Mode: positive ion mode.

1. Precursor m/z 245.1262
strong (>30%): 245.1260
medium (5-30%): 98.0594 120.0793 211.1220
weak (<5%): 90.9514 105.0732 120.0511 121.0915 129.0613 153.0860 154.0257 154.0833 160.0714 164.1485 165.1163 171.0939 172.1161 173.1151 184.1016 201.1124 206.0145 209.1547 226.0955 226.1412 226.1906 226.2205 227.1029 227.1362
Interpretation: Formula candidates: C14H17N2O2+ (score 0.17, explains 28%). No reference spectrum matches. tR 2.8 min.

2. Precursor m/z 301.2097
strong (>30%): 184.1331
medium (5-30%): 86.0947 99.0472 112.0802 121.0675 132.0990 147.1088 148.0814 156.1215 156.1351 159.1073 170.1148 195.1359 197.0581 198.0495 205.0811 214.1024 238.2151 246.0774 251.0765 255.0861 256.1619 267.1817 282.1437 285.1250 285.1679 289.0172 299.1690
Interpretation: Fragments with one fitting formula: 86.0947 C5H12N+. Formula: undetermined. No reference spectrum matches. tR 3.6 min.

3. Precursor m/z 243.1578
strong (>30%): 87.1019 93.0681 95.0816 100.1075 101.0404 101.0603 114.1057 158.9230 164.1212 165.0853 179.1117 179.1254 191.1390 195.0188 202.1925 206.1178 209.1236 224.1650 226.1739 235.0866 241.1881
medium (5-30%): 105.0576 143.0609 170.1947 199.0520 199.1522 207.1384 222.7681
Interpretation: Best ion formula, uncertain: C13H23O4+. This scan alone may not settle the call. Some main peaks are unassigned, so the spectrum may be mixed. tR 3.8 min.

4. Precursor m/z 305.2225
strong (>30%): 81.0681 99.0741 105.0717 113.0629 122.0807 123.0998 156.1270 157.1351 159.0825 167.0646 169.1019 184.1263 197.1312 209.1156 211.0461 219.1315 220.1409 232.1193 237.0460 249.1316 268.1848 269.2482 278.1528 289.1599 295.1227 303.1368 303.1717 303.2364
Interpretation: Neutral losses: HCl to 269.2482. Fragments with one fitting formula: 157.1351 C8H17N2O+. Formula: undetermined. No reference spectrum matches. tR 4.6 min.

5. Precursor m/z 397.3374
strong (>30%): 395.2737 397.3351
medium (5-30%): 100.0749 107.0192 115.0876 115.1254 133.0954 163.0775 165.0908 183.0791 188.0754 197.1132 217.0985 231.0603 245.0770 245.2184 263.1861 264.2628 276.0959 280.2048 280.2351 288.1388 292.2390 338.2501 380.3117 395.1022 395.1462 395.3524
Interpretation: Neutral losses: NH3 to 380.3117. Fragments with one fitting formula: 115.0876 C5H11N2O+. Formula: undetermined. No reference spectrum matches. tR 5.8 min.

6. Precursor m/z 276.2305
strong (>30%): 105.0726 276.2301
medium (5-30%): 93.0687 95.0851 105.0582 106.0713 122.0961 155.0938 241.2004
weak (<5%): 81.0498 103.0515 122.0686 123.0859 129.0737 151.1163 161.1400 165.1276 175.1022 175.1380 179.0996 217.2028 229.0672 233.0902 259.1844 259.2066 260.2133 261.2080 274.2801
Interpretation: The ion is C18H30NO+. tR 6.3 min.

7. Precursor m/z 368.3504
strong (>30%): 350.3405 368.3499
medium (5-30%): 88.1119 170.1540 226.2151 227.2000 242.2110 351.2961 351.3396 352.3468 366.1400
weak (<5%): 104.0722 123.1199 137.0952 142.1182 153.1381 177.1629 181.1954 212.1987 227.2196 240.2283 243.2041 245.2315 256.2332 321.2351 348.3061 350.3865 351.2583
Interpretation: Neutral losses: H2O to 350.3405. Formula candidates: C23H46NO2+ (score 0.95, explains 52%). If right, neutral C23H45NO2, [M+H]+. Assuming C23H46NO2+: main product ions: 350.3405 C23H44NO+, 242.2110 C14H28NO2+, 227.2000 C14H27O2+, 226.2151 C14H28NO+, 170.1540 C10H20NO+, 88.1119 C5H14N+. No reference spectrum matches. tR 7.5 min.

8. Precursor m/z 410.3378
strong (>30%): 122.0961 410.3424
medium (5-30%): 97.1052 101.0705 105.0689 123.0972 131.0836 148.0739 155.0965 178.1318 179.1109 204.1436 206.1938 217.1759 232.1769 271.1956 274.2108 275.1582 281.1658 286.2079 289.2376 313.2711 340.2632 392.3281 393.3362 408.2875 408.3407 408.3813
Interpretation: Neutral losses: H2O to 392.3281. Fragments with one fitting formula: 101.0705 C4H9N2O+. Formula candidates: C23H44N3O3+ (score 0.43, explains 54%). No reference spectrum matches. tR 8.0 min.

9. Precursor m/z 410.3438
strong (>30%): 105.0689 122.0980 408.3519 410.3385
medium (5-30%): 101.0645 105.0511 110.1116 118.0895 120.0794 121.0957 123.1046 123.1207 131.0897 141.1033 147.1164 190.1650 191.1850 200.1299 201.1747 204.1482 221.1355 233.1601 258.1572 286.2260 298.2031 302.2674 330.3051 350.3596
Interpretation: Fragments with one fitting formula: 122.0980 C8H12N+, 121.0957 C4H13N2O2+. Formula: undetermined. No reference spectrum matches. tR 8.0 min.

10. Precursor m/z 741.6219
strong (>30%): 382.3015 739.4910 739.5095
medium (5-30%): 106.0594 145.0995 170.1104 189.1111 200.1197 203.1116 223.0596 269.2132 338.3345 350.0627 360.3187 381.3240 383.2161 383.3115 384.3117 389.3344 401.3556 [C26H45N2O+] 405.3401 472.4092 [C29H55NNaO2+] 503.1572 544.4923 [C39H62N+] 560.5046 723.5273 738.3168 738.4852
Interpretation: Tentatively C16 0 N-Acyl 2-phenylethylamine, CCCCCCCCCCCCCCCC(=O)NCCc1ccccc1 or a related isomer (C24H41NO, [2M+Na]+). This ion alone may not settle the call. tR 8.1 min.

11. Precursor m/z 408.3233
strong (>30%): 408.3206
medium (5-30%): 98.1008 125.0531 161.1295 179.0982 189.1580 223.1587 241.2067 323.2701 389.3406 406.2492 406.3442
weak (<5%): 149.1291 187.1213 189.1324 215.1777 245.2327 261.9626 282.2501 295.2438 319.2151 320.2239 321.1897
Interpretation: Best ion formula, uncertain: C26H43NNaO+. This ion alone may not settle the call. tR 8.3 min.

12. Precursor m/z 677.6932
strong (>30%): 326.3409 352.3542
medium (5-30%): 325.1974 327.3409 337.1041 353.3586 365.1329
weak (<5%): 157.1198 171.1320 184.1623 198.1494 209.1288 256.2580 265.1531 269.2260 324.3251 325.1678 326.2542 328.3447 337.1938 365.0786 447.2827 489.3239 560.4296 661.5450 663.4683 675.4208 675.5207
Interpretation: Formula candidates: C44H89N2O2+ (score 0.27, explains 62%). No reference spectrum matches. tR 8.3 min.

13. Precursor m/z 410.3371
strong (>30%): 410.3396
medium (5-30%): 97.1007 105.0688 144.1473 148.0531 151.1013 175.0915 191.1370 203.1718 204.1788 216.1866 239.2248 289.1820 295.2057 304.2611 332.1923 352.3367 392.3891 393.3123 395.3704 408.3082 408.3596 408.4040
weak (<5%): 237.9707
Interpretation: The ion is C26H45NNaO+. This ion alone may not settle the call. tR 8.6 min.

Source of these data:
Organism or sample type: Homo sapiens
MS platform: maXis
Preparation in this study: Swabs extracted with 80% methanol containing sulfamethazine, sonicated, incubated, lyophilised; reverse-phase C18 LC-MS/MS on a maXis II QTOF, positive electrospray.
Material: skin swab
Treatment: decomposition of donor body outdoors
Extract: 80% methanol
Method: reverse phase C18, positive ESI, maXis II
Clinical group: deceased
Study: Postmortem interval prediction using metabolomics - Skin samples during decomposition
